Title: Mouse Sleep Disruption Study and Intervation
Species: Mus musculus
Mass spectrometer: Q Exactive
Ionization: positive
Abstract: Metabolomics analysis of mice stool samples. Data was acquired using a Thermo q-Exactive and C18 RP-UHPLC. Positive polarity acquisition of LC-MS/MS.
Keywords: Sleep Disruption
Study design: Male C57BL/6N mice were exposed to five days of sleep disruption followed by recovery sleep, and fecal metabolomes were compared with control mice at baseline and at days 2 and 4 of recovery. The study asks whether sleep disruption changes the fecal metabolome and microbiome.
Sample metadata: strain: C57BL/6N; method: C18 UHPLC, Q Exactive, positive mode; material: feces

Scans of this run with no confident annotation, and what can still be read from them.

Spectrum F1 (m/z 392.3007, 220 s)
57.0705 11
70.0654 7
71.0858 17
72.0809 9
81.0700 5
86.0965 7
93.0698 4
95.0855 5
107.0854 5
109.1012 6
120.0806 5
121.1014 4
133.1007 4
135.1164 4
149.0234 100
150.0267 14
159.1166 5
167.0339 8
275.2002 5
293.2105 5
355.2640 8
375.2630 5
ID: Ion formula probably C20H42NO6+. Another ion of the same compound would help confirm this.

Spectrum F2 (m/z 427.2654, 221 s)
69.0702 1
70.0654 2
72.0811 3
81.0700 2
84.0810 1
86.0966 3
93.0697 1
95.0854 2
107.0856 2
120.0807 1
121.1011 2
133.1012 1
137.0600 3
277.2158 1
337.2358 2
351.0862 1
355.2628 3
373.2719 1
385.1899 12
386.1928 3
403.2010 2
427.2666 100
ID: Fragments with one fitting formula: 95.0854 C7H11+, 86.0966 C5H12N+, 81.0700 C6H9+, 72.0811 C4H10N+, 70.0654 C4H8N+. Commonly read as 86.0966 (leucine or isoleucine immonium), 70.0654 (proline immonium), though other structures fit.

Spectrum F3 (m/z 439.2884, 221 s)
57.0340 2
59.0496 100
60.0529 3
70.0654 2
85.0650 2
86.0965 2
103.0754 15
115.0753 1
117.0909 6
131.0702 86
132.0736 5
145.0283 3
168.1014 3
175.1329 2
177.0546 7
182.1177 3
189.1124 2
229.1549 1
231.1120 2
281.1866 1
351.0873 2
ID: Likely formula C21H42O9 ([M+H]+, ion C21H43O9+). Class: Organooxygen compounds.
Possible structures for C21H42O9 [M+H]+ (probability): CC(O)COC(C)COC(C)COC(C)COC(C)COC(C)COC(C)C(=O)O (in silico) 0.15; CC(O)COC(C)COC(C)COC(C)COC(C)COC(C)COCCC(=O)O 0.09; not listed 0.76

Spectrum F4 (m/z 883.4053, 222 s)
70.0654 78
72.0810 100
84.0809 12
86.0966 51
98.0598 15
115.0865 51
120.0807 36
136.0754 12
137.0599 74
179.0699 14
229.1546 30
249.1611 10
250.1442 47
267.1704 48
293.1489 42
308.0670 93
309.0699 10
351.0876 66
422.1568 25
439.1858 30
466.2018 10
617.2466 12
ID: Fragments with one fitting formula: 115.0865 C5H11N2O+, 86.0966 C5H12N+, 84.0809 C5H10N+, 72.0810 C4H10N+, 70.0654 C4H8N+. Commonly read as 86.0966 (leucine or isoleucine immonium), 70.0654 (proline immonium), though other structures fit.

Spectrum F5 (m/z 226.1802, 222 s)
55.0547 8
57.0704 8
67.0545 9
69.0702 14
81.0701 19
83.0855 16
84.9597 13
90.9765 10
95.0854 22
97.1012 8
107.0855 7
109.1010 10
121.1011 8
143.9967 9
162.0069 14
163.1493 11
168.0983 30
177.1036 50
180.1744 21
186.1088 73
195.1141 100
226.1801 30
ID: Fragment formulas: 180.1744 C12H22N+, 95.0854 C7H11+, 83.0855 C6H11+, 81.0701 C6H9+. Ion formula probably C13H24NO2+. Some main peaks are unassigned, so the spectrum may be mixed.

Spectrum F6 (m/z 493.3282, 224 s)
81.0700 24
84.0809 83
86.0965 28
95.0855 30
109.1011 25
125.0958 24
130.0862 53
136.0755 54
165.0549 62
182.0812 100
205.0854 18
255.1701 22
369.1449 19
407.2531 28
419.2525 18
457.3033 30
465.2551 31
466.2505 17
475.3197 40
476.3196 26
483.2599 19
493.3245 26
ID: Assigned ions: 182.0812 C9H12NO3+, 84.0809 C5H10N+. Likely formula C27H44N2O6 ([M+H]+, ion C27H45N2O6+).

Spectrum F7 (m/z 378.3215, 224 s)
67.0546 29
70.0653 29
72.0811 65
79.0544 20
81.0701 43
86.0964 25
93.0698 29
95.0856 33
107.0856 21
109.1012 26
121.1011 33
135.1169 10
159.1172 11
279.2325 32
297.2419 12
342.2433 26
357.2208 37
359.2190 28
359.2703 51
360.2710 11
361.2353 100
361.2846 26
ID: Ion formula probably C20H44NO5+. A better scan would help confirm this.

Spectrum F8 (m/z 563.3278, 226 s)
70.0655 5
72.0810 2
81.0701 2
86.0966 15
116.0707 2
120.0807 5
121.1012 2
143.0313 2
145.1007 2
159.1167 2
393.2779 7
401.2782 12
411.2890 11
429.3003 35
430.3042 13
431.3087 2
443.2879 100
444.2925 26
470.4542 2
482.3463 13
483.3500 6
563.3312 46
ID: Fragments with one fitting formula: 86.0966 C5H12N+, 70.0655 C4H8N+. Commonly read as 86.0966 (leucine or isoleucine immonium), though other structures fit.
